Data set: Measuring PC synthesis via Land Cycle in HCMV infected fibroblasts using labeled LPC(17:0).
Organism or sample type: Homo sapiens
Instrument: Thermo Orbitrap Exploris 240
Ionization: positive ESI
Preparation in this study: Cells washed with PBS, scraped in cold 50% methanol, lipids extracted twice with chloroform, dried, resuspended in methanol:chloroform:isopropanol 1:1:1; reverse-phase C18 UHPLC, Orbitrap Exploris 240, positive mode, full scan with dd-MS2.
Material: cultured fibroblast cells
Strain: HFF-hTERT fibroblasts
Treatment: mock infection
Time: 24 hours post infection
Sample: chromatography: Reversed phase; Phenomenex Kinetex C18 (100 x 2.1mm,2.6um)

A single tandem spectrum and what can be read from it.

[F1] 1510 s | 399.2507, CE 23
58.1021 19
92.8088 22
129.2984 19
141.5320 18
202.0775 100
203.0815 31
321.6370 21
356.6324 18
Ion formula C18H40O7P+; adduct and structure open. This scan alone may not settle the call.
